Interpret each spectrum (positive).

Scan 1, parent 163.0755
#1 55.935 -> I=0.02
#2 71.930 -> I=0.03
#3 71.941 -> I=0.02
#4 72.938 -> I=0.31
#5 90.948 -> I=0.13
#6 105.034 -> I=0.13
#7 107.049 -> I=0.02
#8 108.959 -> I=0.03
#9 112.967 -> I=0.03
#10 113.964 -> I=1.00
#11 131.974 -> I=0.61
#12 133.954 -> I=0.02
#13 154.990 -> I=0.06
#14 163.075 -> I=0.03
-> Composition C10H11O2+; not identified further. Some main peaks are unassigned, so the spectrum may be mixed. RT = 6.6 min

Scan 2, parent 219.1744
#1 57.071 -> I=0.18 C4H9+
#2 91.055 -> I=0.05 C7H7+
#3 113.964 -> I=0.03
#4 117.070 -> I=0.05 C9H9+
#5 119.086 -> I=0.05 C9H11+
#6 131.086 -> I=0.06 C10H11+ (C5H12O lost)
#7 131.975 -> I=0.03
#8 157.102 -> I=0.06 C12H13+ (C3H10O lost)
#9 159.117 -> I=0.06 C12H15+ (C3H8O lost)
#10 163.112 -> I=0.06 C11H15O+ (C4H8 lost)
#11 183.117 -> I=0.04
#12 197.049 -> I=0.04
#13 201.127 -> I=0.06
#14 219.174 -> I=1.00 C15H23O+ (precursor)
-> Ion C15H23O+, likely [M+H]+ of C15H22O; structure open. Estimated probability 0.89. RT = 6.6 min.
Structure candidates for C15H22O [M+H]+, most likely first: 3,5-Di-tert-butylbenzaldehyde, CC(C)(C)c1cc(C=O)cc(C(C)(C)C)c1 (0.15); something else (0.85)

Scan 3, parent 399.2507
#1 55.055 -> I=0.24 C4H7+
#2 57.071 -> I=0.81 C4H9+
#3 83.086 -> I=0.40 C6H11+
#4 98.985 -> I=0.14 H4O4P+
#5 101.097 -> I=0.45 C6H13O+
#6 125.001 -> I=0.07 C2H6O4P+
#7 143.011 -> I=0.18 C2H8O5P+
#8 199.073 -> I=1.00 C6H16O5P+
#9 299.161 -> I=0.31
#10 341.179 -> I=0.51
#11 357.152 -> I=0.13
#12 358.154 -> I=0.14
#13 359.190 -> I=0.30
#14 377.200 -> I=0.07
-> Tentatively Tri(butoxyethyl)phosphate, CCCCOCCOP(=O)(OCCOCCCC)OCCOCCCC (C18H39O7P, [M+H]+). Estimated probability 0.65. RT = 6.6 min.
Structure candidates for C18H39O7P [M+H]+, most likely first: Tri(butoxyethyl)phosphate, CCCCOCCOP(=O)(OCCOCCCC)OCCOCCCC (0.65); tris(2-butan-2-yloxyethyl) phosphate, CCC(C)OCCOP(=O)(OCCOC(C)CC)OCCOC(C)CC (0.05); tris[2-(2-methylpropoxy)ethyl] phosphate, CC(C)COCCOP(=O)(OCCOCC(C)C)OCCOCC(C)C (0.05); something else (0.25)

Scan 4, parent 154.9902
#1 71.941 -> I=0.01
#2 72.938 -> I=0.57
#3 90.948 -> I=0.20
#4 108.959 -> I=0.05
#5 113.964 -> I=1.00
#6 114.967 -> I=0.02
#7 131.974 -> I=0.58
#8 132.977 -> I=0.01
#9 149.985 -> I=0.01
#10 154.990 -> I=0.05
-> Reads as inorganic or metal-containing ion. Estimated probability 0.80. RT = 6.6 min

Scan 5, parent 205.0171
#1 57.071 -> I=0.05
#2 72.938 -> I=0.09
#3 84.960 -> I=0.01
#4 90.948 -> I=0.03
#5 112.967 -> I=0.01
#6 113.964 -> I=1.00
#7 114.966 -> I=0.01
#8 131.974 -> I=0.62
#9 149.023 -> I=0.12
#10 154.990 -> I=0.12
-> Reads as inorganic or metal-containing ion. Estimated probability 0.80. RT = 6.7 min

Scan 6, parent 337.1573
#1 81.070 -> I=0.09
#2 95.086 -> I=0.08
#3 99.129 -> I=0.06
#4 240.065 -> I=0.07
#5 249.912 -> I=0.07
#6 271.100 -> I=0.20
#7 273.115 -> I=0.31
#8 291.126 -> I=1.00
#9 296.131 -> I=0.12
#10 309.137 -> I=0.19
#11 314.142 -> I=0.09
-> Small ions: 95.086 C7H11+, 81.070 C6H9+. RT = 6.7 min

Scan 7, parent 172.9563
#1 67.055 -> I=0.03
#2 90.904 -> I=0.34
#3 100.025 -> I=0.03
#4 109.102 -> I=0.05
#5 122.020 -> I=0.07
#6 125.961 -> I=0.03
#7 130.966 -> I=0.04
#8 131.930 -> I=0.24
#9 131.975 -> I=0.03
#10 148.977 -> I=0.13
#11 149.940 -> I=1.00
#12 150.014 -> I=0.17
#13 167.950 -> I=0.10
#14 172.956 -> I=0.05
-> Reads as inorganic or metal-containing ion. Estimated probability 0.80. RT = 6.8 min

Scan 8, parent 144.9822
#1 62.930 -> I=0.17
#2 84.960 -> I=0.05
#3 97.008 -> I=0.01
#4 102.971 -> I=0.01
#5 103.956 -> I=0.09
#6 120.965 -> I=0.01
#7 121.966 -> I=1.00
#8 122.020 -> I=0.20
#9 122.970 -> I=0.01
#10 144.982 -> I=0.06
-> Reads as inorganic or metal-containing ion. Estimated probability 0.80. RT = 6.8 min

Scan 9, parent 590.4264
#1 57.071 -> I=0.13 C4H9+
#2 71.086 -> I=0.39 C5H11+
#3 85.102 -> I=0.28 C6H13+
#4 87.045 -> I=0.09 C4H7O2+
#5 89.060 -> I=1.00
#6 121.065 -> I=0.26 C8H9O+
#7 131.071 -> I=0.07 C6H11O3+
#8 133.086 -> I=0.50
#9 147.081 -> I=0.08 C10H11O+
#10 165.091 -> I=0.12 C10H13O2+
#11 177.113 -> I=0.15
#12 247.207 -> I=0.18 C17H27O+
#13 291.231 -> I=0.21
#14 564.551 -> I=0.07
-> [M+NH4]+ of C31H56O9; a weak lead is CCCCCCCCCc1ccc(OCCOCCOCCOCCOCCOCCOCCOCCO)cc1 or something close to it. Likely class: Phenol ethers. Estimated probability 0.53. RT = 6.9 min.
Structure candidates for C31H56O9 [M+NH4]+, most likely first: CCCCCCCCCc1ccc(OCCOCCOCCOCCOCCOCCOCCOCCO)cc1 (0.42); CCCCCCC(C)(C)c1ccc(OCCOCCOCCOCCOCCOCCOCCOCCO)cc1 (0.07); CCC(C)CCC(CC)c1ccc(OCCOCCOCCOCCOCCOCCOCCOCCO)cc1 (0.03); something else (0.48)

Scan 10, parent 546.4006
#1 57.071 -> I=0.14 C4H9+
#2 71.086 -> I=0.48 C5H11+
#3 85.102 -> I=0.30 C6H13+
#4 87.045 -> I=0.09 C4H7O2+
#5 89.060 -> I=1.00
#6 121.065 -> I=0.27 C8H9O+
#7 133.086 -> I=0.59
#8 147.081 -> I=0.11 C10H11O+
#9 165.091 -> I=0.22 C10H13O2+
#10 177.113 -> I=0.15
#11 209.118 -> I=0.09 C12H17O3+
#12 247.206 -> I=0.15 C17H27O+
#13 291.232 -> I=0.29 C19H31O2+
#14 403.233 -> I=0.12 C20H35O8+
-> [M+NH4]+ of C29H52O8; a weak lead is CCCCCCCCCc1ccc(OCCOCCOCCOCCOCCOCCOCCO)cc1 or something close to it. Likely class: Phenol ethers. Estimated probability 0.53. RT = 6.9 min.
Structure candidates for C29H52O8 [M+NH4]+, most likely first: CCCCCCCCCc1ccc(OCCOCCOCCOCCOCCOCCOCCO)cc1 (0.46); CCCCCCC(C)(C)c1ccc(OCCOCCOCCOCCOCCOCCOCCO)cc1 (0.06); CCC(C)CCC(CC)c1ccc(OCCOCCOCCOCCOCCOCCOCCO)cc1 (0.05); CC(C)CCCCCCc1ccc(OCCOCCOCCOCCOCCOCCOCCO)cc1 (0.03); something else (0.40)

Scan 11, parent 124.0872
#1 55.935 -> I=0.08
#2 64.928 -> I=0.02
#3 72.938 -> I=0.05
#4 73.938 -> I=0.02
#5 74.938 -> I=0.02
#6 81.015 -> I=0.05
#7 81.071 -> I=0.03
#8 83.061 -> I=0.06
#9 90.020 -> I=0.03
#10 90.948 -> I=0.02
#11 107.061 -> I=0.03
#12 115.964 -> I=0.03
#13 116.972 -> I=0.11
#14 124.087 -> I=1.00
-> Tentative composition C6H10N3+. RT = 6.9 min

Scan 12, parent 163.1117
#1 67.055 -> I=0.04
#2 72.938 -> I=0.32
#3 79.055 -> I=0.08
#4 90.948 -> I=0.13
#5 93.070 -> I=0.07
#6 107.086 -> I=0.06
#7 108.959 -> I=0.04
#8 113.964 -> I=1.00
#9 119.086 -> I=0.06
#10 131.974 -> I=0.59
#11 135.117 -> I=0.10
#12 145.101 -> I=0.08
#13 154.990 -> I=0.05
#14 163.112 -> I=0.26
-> Tentative composition C11H15O+. Some main peaks are unassigned, so the spectrum may be mixed. RT = 6.9 min

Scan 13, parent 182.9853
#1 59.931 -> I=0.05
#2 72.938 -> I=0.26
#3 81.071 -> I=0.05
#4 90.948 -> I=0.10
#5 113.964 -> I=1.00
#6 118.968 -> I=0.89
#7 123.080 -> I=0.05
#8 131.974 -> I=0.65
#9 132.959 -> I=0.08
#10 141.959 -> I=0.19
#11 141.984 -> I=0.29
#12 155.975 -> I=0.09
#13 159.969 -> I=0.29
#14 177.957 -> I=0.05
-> Reads as inorganic or metal-containing ion. Estimated probability 0.80. RT = 7.0 min

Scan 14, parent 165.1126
#1 72.938 -> I=0.08
#2 81.019 -> I=1.00
#3 94.027 -> I=0.22
#4 108.043 -> I=0.05
#5 113.964 -> I=0.13
#6 114.966 -> I=0.09
#7 115.964 -> I=0.34
#8 116.972 -> I=0.13
#9 124.087 -> I=0.07 C6H10N3+ (C2H3N lost)
#10 131.974 -> I=0.09
#11 132.976 -> I=0.07
#12 133.975 -> I=0.15
#13 148.087 -> I=0.05 C8H10N3+ (NH3 lost)
#14 165.114 -> I=0.05 C8H13N4+ (precursor)
-> Ion C8H13N4+, likely [M+H]+ of C8H12N4; structure open. Estimated probability 0.80. RT = 7.0 min

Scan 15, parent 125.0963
#1 55.019 -> I=0.04 C3H3O+ (C5H10 lost)
#2 55.055 -> I=0.26 C4H7+ (C4H6O lost)
#3 57.034 -> I=0.17 C3H5O+ (C5H8 lost)
#4 67.055 -> I=0.07 C5H7+ (C3H6O lost)
#5 69.071 -> I=0.06 C5H9+ (C3H4O lost)
#6 79.055 -> I=0.21 C6H7+ (C2H6O lost)
#7 81.071 -> I=0.31 C6H9+ (C2H4O lost)
#8 83.050 -> I=0.07 C5H7O+ (C3H6 lost)
#9 84.960 -> I=0.28
#10 97.102 -> I=0.16 C7H13+ (CO lost)
#11 102.971 -> I=0.07
#12 107.086 -> I=0.15 C8H11+ (H2O lost)
#13 116.972 -> I=0.06
#14 125.096 -> I=1.00 C8H13O+ (precursor)
-> Ion C8H13O+, likely [M+H]+ of C8H12O; structure open. Estimated probability 0.78. RT = 7.0 min

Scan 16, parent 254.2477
#1 57.071 -> I=0.28 C4H9+
#2 69.071 -> I=0.46 C5H9+
#3 71.086 -> I=0.18 C5H11+
#4 81.071 -> I=0.25 C6H9+
#5 83.086 -> I=0.60 C6H11+
#6 95.086 -> I=0.25 C7H11+
#7 97.102 -> I=0.47 C7H13+
#8 114.092 -> I=0.21 C6H12NO+
#9 121.101 -> I=0.20 C9H13+
#10 135.117 -> I=0.24 C10H15+
#11 149.133 -> I=0.19
#12 219.211 -> I=0.42 C16H27+ (H2O + NH3 lost)
#13 237.221 -> I=0.29 C16H29O+ (NH3 lost)
#14 254.248 -> I=1.00 C16H32NO+ (precursor)
-> Ion C16H32NO+, likely [M+H]+ of C16H31NO; structure open. Estimated probability 0.75. RT = 7.0 min

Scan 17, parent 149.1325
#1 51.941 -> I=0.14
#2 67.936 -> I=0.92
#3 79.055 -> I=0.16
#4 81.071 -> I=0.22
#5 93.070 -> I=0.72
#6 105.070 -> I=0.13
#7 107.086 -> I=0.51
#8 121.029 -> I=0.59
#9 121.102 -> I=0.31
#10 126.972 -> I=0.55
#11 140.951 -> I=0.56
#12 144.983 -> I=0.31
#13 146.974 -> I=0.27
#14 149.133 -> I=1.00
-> Tentative composition C11H17+. RT = 7.1 min

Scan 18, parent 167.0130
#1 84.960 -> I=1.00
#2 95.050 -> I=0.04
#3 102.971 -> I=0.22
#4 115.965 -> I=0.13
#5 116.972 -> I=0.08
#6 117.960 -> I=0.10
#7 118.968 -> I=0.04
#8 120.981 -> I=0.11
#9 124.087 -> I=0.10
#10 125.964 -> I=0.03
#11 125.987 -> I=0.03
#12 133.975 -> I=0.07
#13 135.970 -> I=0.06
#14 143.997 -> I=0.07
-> Reads as inorganic or metal-containing ion. Estimated probability 0.80. RT = 7.1 min

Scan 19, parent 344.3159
#1 70.066 -> I=0.13 C4H8N+
#2 88.076 -> I=0.72 C4H10NO+
#3 106.087 -> I=1.00 C4H12NO2+
#4 163.197 -> I=0.05
#5 225.863 -> I=0.04
#6 239.052 -> I=0.05
#7 249.737 -> I=0.05
#8 283.264 -> I=0.16 C18H35O2+ (C2H7NO lost)
#9 344.315 -> I=0.09 C20H42NO3+ (precursor)
-> [M+H]+ of C20H41NO3; probably N,N-bis(2-hydroxyethyl)hexadecanamide, CCCCCCCCCCCCCCCC(=O)N(CCO)CCO or a near isomer. Likely class: Fatty Acyls. Estimated probability 0.77. RT = 7.1 min.
Structure candidates for C20H41NO3 [M+H]+, most likely first: N,N-bis(2-hydroxyethyl)hexadecanamide, CCCCCCCCCCCCCCCC(=O)N(CCO)CCO (0.77); something else (0.23)

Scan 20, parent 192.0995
#1 77.071 -> I=0.05
#2 81.019 -> I=0.45
#3 94.027 -> I=0.26 C3H5NNaO+ (C6H10O lost)
#4 95.034 -> I=0.05
#5 133.065 -> I=0.13 C9H9O+ (H6NNaO lost)
#6 150.053 -> I=0.06 C6H9NNaO2+ (C3H6 lost)
#7 150.089 -> I=1.00 C7H13NNaO+ (C2H2O lost)
#8 168.947 -> I=0.06
#9 170.049 -> I=0.06
#10 188.061 -> I=0.06
#11 192.100 -> I=0.12 C9H15NNaO2+ (precursor)
-> Ion C9H15NNaO2+, likely [M+Na]+ of C9H15NO2; structure open. Estimated probability 0.86. RT = 7.1 min

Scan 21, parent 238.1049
#1 76.973 -> I=0.02
#2 81.019 -> I=0.05 CH5O4+
#3 81.071 -> I=0.02
#4 83.086 -> I=0.03
#5 87.113 -> I=0.02
#6 97.102 -> I=0.02
#7 109.101 -> I=0.02
#8 150.089 -> I=0.14 C7H13NNaO+ (C3H4O3 lost)
#9 175.854 -> I=0.02
#10 192.100 -> I=1.00 C9H15NNaO2+ (CH2O2 lost)
#11 193.103 -> I=0.05
#12 210.110 -> I=0.50 C9H17NNaO3+ (CO lost)
#13 211.114 -> I=0.03
#14 238.105 -> I=0.07 C10H17NNaO4+ (precursor)
-> Tentative composition C10H17NNaO4+. Estimated probability 0.53. RT = 7.1 min

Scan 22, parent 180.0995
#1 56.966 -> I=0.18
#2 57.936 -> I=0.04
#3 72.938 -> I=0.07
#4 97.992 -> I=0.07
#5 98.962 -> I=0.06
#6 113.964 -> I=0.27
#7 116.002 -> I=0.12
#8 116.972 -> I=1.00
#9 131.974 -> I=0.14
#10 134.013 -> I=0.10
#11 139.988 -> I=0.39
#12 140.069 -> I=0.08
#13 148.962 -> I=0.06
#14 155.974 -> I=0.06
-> Composition C8H15NNaO2+; not identified further. This ion alone may not settle the call. Some main peaks are unassigned, so the spectrum may be mixed. RT = 7.1 min

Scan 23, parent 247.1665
#1 55.951 -> I=0.04
#2 61.970 -> I=0.06
#3 72.999 -> I=0.04
#4 95.086 -> I=0.05 C7H11+
#5 124.087 -> I=1.00 C6H10N3+
#6 171.186 -> I=0.05
-> Composition C12H19N6+; not identified further. This scan alone may not settle the call. Estimated probability 0.96. RT = 7.1 min

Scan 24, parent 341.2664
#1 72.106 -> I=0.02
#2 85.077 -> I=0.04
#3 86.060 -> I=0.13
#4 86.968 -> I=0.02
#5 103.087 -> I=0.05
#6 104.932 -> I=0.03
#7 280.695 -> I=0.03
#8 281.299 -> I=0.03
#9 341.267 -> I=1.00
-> Composition C18H38NaO4+; not identified further. This ion alone may not settle the call. RT = 7.2 min

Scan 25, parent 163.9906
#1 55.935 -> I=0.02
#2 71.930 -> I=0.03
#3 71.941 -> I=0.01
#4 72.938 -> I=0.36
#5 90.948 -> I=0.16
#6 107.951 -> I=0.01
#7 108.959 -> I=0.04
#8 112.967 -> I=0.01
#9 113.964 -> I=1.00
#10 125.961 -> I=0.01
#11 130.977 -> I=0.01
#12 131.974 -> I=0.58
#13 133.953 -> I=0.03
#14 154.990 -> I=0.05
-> Reads as inorganic or metal-containing ion. Estimated probability 0.80. RT = 7.2 min

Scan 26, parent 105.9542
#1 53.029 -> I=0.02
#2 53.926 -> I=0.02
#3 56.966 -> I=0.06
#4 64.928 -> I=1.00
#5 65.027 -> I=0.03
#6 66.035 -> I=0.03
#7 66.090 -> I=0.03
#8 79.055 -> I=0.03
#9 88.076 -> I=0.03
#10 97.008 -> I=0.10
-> Reads as inorganic or metal-containing ion. Estimated probability 0.80. RT = 7.2 min

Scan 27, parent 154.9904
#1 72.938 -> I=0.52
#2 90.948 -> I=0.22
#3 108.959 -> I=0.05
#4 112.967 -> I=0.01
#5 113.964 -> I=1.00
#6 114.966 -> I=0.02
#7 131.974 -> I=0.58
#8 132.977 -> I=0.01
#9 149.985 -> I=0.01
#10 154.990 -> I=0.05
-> Reads as inorganic or metal-containing ion. Estimated probability 0.80. RT = 7.2 min

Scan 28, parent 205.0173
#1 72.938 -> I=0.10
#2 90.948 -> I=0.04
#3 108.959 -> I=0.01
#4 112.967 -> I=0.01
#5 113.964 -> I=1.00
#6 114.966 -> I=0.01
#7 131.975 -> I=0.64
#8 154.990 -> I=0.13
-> Reads as inorganic or metal-containing ion. Estimated probability 0.80. RT = 7.2 min

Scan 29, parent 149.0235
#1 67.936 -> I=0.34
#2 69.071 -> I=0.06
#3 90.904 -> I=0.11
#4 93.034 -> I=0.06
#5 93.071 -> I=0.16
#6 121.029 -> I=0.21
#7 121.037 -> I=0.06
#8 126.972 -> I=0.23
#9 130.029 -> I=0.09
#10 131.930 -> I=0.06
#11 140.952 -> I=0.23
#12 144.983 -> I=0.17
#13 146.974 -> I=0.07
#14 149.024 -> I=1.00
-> Composition C8H5O3+; not identified further. This scan alone may not settle the call. RT = 7.2 min

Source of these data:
Species: Rattus norvegicus
Mass spectrometer: Q Exactive
Preparation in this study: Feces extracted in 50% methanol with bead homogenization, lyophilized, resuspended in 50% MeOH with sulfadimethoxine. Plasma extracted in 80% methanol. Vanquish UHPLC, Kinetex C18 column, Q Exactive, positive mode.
Sample metadata: sleep: sleep deprivation; strain: Sprague Dawley; treatment: prebiotic diet (GOS and polydextrose); method: C18 reverse phase, positive mode, Q Exactive; extract: methanol-water methanol-water (4:1); material: blood plasma; time: time point 4; latitude and longitude as deposited: 42.06 N, 87.67 W
Study: ONR Primary - Stool and Plasma
Keywords: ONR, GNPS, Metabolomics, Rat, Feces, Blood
